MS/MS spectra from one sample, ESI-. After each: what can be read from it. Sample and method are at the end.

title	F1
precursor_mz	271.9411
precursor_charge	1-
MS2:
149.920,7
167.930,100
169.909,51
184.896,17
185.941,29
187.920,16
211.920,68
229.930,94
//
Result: Likely inorganic or metal-containing ion. Estimated probability 0.80. RT 0.6 min. CE 40.

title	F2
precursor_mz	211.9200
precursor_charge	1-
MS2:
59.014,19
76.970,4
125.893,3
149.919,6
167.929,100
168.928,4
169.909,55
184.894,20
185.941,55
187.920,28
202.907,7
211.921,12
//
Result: Likely inorganic or metal-containing ion. Estimated probability 0.80. RT 0.6 min. CE 40.

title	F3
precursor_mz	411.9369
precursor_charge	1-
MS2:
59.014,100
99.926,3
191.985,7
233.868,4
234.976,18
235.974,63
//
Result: Formula candidates: C7H9Cl2N3O11P- (score 0.12, explains 73%); C6H9ClN3O12P2- (score 0.11, explains 66%). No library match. RT 0.6 min. CE 40.

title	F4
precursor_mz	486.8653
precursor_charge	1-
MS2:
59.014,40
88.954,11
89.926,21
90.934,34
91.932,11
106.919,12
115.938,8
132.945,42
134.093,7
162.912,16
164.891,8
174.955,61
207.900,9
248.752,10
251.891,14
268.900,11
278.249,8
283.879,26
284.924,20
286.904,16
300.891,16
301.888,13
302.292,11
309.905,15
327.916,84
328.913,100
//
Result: Likely inorganic or metal-containing ion. Estimated probability 0.80. RT 0.6 min. CE 40.

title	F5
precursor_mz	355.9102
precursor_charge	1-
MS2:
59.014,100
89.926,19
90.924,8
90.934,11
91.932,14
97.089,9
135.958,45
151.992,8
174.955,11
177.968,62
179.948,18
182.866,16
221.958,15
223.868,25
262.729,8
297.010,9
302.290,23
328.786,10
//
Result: Likely inorganic or metal-containing ion. Estimated probability 0.80. RT 0.6 min. CE 40.

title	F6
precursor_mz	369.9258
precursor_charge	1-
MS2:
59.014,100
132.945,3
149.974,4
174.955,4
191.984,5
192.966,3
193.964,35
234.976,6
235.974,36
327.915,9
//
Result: Likely inorganic or metal-containing ion. Estimated probability 0.80. RT 0.6 min. CE 40.

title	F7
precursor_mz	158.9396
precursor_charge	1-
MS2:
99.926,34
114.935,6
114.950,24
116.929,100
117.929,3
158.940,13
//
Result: Likely inorganic or metal-containing ion. Estimated probability 0.80. RT 0.6 min. CE 40.

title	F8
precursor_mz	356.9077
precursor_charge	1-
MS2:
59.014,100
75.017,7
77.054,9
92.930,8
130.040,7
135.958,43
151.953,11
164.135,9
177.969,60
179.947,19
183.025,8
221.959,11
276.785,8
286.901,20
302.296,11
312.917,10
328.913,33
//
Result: Likely inorganic or metal-containing ion. Estimated probability 0.80. RT 0.6 min. CE 40.

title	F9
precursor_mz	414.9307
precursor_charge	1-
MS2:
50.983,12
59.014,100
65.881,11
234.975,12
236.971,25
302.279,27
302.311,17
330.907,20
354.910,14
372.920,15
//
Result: Likely inorganic or metal-containing ion. A better scan would help confirm this. Estimated probability 0.78. RT 0.6 min. CE 40.

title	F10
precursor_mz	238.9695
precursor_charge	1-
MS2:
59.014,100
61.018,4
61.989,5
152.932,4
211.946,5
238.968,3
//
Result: Formula candidates: C6H7O6S2- (score 0.82, explains 70%). Top candidate: [M-H]- of C6H8O6S2. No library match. RT 0.6 min. CE 40.

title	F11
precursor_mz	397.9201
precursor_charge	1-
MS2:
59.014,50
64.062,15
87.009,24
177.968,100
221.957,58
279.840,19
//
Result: Likely inorganic or metal-containing ion. A better scan would help confirm this. Estimated probability 0.78. RT 0.6 min. CE 40.

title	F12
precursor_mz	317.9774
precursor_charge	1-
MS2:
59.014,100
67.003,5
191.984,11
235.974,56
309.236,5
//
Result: Likely salt cluster ion: C6H11NO8PNaK-. A better scan would help confirm this. Estimated probability 0.82. RT 0.6 min. CE 40.

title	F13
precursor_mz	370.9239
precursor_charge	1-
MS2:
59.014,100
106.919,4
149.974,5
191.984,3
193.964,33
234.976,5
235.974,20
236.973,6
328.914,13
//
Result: Likely inorganic or metal-containing ion. Estimated probability 0.80. RT 0.6 min. CE 40.

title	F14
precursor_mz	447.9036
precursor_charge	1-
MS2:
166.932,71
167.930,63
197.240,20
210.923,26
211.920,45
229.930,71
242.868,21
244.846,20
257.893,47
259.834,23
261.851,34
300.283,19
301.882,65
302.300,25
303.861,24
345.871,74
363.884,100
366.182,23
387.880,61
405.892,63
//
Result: Likely inorganic or metal-containing ion. Estimated probability 0.80. RT 0.6 min. CE 40.

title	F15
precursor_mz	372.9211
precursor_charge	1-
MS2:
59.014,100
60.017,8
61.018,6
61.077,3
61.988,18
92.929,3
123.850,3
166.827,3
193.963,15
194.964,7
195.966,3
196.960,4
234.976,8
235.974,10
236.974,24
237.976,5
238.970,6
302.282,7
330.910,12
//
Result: Precursor loses C2H2O to 330.910. No confident formula. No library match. RT 0.6 min. CE 40.

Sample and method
Species: Mus musculus
Instrument: Thermo Q Exactive HF hybrid Orbitrap
Sample: material: anterior cingulate cortex; strain: C57 (wild-type control for Shank3b); genotype: wild type; treatment: WT; sample source: Anterior Cingulate Cortex; chromatography: Reversed phase; Thermo Hypersil GOLD aQ (100 x 2.1mm,1.9um)
Data set: Metabolic analysis of Anterior Cingulate Cortex in two Autism Spectrum Disorder mouse models
Repository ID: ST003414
